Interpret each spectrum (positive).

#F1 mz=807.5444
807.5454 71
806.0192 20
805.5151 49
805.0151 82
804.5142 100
Tentative composition C40H80NaO14+. This ion alone may not settle the call. Retention time: 7.3 min.

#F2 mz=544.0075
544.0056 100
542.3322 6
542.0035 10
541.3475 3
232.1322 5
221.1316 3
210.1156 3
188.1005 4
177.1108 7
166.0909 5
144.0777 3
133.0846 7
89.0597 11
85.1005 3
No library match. No formula scored well. By mass alone: 89.0597 C4H9O2+, 85.1005 C6H13+. Often a marker: 89.0597 (polyethylene glycol unit); isomers are possible. Retention time: 7.3 min.

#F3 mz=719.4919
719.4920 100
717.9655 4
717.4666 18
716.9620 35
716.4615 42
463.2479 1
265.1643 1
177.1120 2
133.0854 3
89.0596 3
Tentative composition C36H72NaO12+. Retention time: 7.3 min.

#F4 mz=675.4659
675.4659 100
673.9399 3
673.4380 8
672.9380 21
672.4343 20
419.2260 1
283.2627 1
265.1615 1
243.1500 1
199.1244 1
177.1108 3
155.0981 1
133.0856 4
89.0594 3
Tentative composition C34H68NaO11+. Retention time: 7.4 min.

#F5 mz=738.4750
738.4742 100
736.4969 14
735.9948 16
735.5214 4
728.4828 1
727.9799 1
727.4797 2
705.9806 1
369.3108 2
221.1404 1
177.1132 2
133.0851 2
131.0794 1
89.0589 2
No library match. No formula scored well. By mass alone: 89.0589 C4H9O2+. Retention time: 7.4 min.

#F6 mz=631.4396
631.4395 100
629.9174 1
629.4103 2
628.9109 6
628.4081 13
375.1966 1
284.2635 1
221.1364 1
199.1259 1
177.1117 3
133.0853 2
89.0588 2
Tentative composition C32H64NaO10+. Retention time: 7.4 min.

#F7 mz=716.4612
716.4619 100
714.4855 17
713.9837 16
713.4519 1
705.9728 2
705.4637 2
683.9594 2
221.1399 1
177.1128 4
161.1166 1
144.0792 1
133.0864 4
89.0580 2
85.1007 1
Tentative composition C34H70NO12S+. A better scan would help confirm this. Retention time: 7.4 min.

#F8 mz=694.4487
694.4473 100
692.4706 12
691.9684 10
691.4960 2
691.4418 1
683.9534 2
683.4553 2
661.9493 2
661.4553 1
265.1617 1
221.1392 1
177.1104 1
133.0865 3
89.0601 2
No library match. No formula scored well. By mass alone: 89.0601 C4H9O2+. Often a marker: 89.0601 (polyethylene glycol unit); isomers are possible. Retention time: 7.4 min.

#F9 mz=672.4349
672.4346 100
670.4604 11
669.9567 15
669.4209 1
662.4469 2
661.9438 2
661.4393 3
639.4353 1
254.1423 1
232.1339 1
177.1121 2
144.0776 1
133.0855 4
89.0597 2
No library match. No formula scored well. By mass alone: 89.0597 C4H9O2+. Retention time: 7.4 min.

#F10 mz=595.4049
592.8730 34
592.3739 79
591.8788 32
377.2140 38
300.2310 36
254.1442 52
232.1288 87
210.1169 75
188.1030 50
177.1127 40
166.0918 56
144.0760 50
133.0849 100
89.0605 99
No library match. No formula scored well. By mass alone: 144.0760 C5H10N3O2+. Retention time: 7.4 min.

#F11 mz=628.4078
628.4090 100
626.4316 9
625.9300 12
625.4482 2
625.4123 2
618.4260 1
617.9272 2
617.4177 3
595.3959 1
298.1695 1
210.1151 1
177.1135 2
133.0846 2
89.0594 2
Tentative composition C30H62NO10S+. A better scan would help confirm this. Retention time: 7.5 min.

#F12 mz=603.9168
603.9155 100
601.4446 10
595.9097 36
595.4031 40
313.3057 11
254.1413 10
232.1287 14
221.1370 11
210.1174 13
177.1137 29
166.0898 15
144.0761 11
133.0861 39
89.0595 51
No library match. No formula scored well. By mass alone: 144.0761 C5H10N3O2+, 89.0595 C4H9O2+. Often a marker: 89.0595 (polyethylene glycol unit); isomers are possible. Retention time: 7.5 min.

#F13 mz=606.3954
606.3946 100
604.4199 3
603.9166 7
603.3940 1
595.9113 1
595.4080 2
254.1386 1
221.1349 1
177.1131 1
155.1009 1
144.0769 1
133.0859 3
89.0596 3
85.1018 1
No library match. No formula scored well. By mass alone: 89.0596 C4H9O2+, 85.1018 C6H13+. Often a marker: 89.0596 (polyethylene glycol unit); isomers are possible. Retention time: 7.5 min.

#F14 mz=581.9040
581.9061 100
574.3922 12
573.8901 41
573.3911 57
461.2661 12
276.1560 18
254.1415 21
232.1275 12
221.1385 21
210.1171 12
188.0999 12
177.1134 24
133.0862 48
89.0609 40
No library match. No formula scored well. Retention time: 7.5 min.

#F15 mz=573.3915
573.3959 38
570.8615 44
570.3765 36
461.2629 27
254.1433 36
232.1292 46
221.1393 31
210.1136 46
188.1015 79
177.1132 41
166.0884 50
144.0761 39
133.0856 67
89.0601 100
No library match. No formula scored well. By mass alone: 144.0761 C5H10N3O2+, 89.0601 C4H9O2+. Often a marker: 89.0601 (polyethylene glycol unit); isomers are possible. Retention time: 7.5 min.

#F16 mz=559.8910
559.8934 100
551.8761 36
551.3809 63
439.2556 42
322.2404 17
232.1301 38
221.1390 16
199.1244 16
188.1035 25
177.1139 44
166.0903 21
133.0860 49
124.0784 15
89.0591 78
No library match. No formula scored well. By mass alone: 89.0591 C4H9O2+. Often a marker: 89.0591 (polyethylene glycol unit); isomers are possible. Retention time: 7.5 min.

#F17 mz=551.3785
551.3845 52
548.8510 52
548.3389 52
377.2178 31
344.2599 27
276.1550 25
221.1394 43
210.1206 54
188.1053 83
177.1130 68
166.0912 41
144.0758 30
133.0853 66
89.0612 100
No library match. No formula scored well. By mass alone: 144.0758 C5H10N3O2+. Retention time: 7.5 min.

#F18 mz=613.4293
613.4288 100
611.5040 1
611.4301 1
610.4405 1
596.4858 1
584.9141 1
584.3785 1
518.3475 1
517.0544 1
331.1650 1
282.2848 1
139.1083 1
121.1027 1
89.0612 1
The ion is C32H62NaO9+. A better scan would help confirm this. Retention time: 7.5 min.

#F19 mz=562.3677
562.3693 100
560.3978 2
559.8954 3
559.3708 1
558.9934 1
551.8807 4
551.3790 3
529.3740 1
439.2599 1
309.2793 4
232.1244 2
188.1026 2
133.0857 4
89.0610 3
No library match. No formula scored well. Retention time: 7.5 min.

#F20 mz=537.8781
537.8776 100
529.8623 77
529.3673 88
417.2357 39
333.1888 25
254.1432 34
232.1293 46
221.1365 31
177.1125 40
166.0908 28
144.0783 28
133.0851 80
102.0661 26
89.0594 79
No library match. No formula scored well. By mass alone: 102.0661 C3H8N3O+, 89.0594 C4H9O2+. Often a marker: 89.0594 (polyethylene glycol unit); isomers are possible. Retention time: 7.5 min.

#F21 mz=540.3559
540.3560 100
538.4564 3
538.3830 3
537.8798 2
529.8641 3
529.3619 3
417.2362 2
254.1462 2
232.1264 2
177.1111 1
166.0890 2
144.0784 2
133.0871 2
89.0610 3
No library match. No formula scored well. Retention time: 7.5 min.

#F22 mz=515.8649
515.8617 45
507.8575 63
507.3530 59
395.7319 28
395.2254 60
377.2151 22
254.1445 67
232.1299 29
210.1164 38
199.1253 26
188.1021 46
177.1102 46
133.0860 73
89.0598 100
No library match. No formula scored well. By mass alone: 89.0598 C4H9O2+. Often a marker: 89.0598 (polyethylene glycol unit); isomers are possible. Retention time: 7.5 min.

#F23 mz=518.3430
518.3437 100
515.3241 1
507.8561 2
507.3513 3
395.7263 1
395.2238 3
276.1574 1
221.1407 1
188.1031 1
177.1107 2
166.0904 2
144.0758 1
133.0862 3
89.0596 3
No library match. No formula scored well. By mass alone: 144.0758 C5H10N3O2+, 89.0596 C4H9O2+. Often a marker: 89.0596 (polyethylene glycol unit); isomers are possible. Retention time: 7.5 min.

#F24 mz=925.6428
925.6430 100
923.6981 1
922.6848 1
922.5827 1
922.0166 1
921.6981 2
Tentative composition C46H94NaO16+. This ion alone may not settle the call. Retention time: 7.5 min.

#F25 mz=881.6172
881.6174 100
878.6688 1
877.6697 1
Tentative composition C44H90NaO15+. This ion alone may not settle the call. Retention time: 7.6 min.

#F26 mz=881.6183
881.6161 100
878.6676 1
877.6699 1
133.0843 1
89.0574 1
Tentative composition C44H90NaO15+. This ion alone may not settle the call. Retention time: 7.6 min.

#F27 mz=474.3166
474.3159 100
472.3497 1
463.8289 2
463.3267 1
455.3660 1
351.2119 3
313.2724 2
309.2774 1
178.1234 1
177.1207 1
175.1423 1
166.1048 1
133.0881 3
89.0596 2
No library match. No formula scored well. By mass alone: 89.0596 C4H9O2+. Often a marker: 89.0596 (polyethylene glycol unit); isomers are possible. Retention time: 7.6 min.

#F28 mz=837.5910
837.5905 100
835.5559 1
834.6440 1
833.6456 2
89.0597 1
Tentative composition C42H86NaO14+. This ion alone may not settle the call. Retention time: 7.6 min.

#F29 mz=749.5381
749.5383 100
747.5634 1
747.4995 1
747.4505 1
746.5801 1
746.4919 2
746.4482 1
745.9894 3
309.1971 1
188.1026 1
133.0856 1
Tentative composition C38H78NaO12+. This ion alone may not settle the call. Retention time: 7.6 min.
